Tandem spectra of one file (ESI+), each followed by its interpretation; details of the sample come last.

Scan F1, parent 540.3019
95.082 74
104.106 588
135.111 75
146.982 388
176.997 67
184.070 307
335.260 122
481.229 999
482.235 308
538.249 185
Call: Likely the lipid LPC 18:3 (C26H48NO7P, [M+Na]+). This scan alone may not settle the call. Confidence 0.80. RT = 5.5 min.
Peak assignments: 481.229 = C23H39NaO7P+ loss of C3H9N; 146.982 = C2H5NaO4P+; 104.106 = C5H14NO+

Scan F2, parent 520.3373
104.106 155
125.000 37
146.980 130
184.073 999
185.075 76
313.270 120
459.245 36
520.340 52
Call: Tentatively the lipid LPC 18:2 (C26H50NO7P, [M+H]+). Confidence 0.54. RT = 5.8 min.
Peak assignments: 520.340 = precursor; 184.073 = C5H15NO4P+; 104.106 = C5H14NO+

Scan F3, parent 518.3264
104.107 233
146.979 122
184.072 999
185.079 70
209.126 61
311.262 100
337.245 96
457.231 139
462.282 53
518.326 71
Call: Likely the lipid LPC 18:3 (C26H48NO7P, [M+H]+). Confidence 0.71. RT = 5.6 min.
Peak assignments: 518.326 = precursor; 184.072 = C5H15NO4P+; 104.107 = C5H14NO+

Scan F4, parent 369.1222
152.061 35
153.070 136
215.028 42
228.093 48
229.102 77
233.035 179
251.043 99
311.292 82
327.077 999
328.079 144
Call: Ion formula probably C21H22O4P+. This scan alone may not settle the call. Confidence 0.69. RT = 6.6 min.
Candidates for C21H21O4P [M+H]+, with the chance of each: Tri-o-tolyl phosphate, Cc1ccccc1OP(=O)(Oc1ccccc1C)Oc1ccccc1C: 24%; Tris(4-methylphenyl) phosphate, Cc1ccc(OP(=O)(Oc2ccc(C)cc2)Oc2ccc(C)cc2)cc1: 9%; Tri-m-Tolyl Phosphate, Cc1cccc(OP(=O)(Oc2cccc(C)c2)Oc2cccc(C)c2)c1: 7%; (3-methylphenyl) bis(4-methylphenyl) phosphate, Cc1ccc(OP(=O)(Oc2ccc(C)cc2)Oc2cccc(C)c2)cc1: 4%; Cc1ccc(OP(=O)(Oc2cccc(C)c2)Oc2cccc(C)c2)cc1: 4%; not listed: 52%
Peak assignments: 327.077 = C18H16O4P+ loss of C3H6; 233.035 = C12H10O3P+; 229.102 = C18H13+; 153.070 = C12H9+

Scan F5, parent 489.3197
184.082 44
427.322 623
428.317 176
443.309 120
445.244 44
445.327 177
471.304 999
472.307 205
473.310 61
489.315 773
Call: Ion C27H46NaO6+, likely [M+Na]+ of C27H46O6; structure open. This scan alone may not settle the call. Confidence 0.81. RT = 5.2 min.
Peak assignments: 471.304 = C27H44NaO5+ loss of H2O; 445.327 = C26H46NaO4+ loss of CO2; 443.309 = C26H44NaO4+ loss of CH2O2

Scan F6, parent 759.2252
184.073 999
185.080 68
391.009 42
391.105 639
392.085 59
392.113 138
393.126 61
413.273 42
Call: Ranked ion formulas (unconfirmed): C32H43N2O17S+ 0.13. RT = 6.7 min

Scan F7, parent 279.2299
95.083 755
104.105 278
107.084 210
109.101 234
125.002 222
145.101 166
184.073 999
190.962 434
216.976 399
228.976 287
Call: Low-mass fragments fit 109.101 C8H13+. RT = 6.0 min

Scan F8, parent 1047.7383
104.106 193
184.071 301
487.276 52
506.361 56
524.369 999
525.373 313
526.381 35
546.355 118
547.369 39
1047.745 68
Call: Ion formula C52H109N2O14P2+; adduct and structure open. Some main peaks are unassigned, so the spectrum may be mixed. RT = 6.4 min

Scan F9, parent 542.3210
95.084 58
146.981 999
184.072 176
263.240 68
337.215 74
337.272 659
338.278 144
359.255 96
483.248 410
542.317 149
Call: Ion C26H50NNaO7P+, likely [M+Na]+ of C26H50NO7P; structure open. Class: Glycerophospholipids. Confidence 0.96. RT = 5.7 min.
Peak assignments: 542.317 = precursor; 483.248 = C23H41NaO7P+ loss of C3H9N; 146.981 = C2H5NaO4P+

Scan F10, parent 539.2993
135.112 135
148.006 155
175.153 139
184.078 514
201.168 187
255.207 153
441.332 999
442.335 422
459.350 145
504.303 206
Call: Ion formula probably C27H48NaO7S+. This scan alone may not settle the call. Confidence 0.82. RT = 5.3 min.
Peak assignments: 441.332 = C27H46NaO3+ loss of H2O4S; 201.168 = C12H25S+

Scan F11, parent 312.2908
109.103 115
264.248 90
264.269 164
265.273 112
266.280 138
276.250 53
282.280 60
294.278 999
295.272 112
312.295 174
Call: Ion formula probably C19H38NO2+. This scan alone may not settle the call. Confidence 0.80. RT = 5.2 min.
Peak assignments: 294.278 = C19H36NO+ loss of H2O; 282.280 = C18H36NO+ loss of CH2O; 264.269 = C18H34N+ loss of CH4O2

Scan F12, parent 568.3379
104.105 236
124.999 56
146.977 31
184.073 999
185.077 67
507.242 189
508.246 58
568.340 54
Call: Tentatively the lipid LPC 22:6 (C30H50NO7P, [M+H]+). This scan alone may not settle the call. Confidence 0.61. RT = 5.8 min.
Peak assignments: 568.340 = precursor; 184.073 = C5H15NO4P+; 124.999 = C2H6O4P+

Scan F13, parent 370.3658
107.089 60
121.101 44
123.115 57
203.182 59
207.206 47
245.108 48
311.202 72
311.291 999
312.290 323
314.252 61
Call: Ion formula C23H48NO2+; adduct and structure open. This scan alone may not settle the call. Confidence 0.92. RT = 6.6 min.
Candidates, with the chance of each: Choline stearate, CCCCCCCCCCCCCCCCCC(=O)OCC[N+](C)(C)C as [M]+: 30%; NAE 21:0, CCCCCCCCCCCCCCCCCCCCC(=O)NCCO as [M+H]+: 3%; not listed: 67%
Peak assignments: 312.290 = C19H38NO2+ loss of C4H10; 311.291 = C20H39O2+ loss of C3H9N; 121.101 = C9H13+

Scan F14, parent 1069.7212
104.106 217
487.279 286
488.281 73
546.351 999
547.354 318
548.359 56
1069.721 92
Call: Ion formula C52H108N2NaO14P2+; adduct and structure open. Some main peaks are unassigned, so the spectrum may be mixed. RT = 6.4 min

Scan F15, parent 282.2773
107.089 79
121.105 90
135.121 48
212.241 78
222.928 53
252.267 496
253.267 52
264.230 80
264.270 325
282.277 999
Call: Ion formula C18H36NO+; adduct and structure open. RT = 5.4 min

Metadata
Source given for the study: animalia
Acquired on: maXis
Preparation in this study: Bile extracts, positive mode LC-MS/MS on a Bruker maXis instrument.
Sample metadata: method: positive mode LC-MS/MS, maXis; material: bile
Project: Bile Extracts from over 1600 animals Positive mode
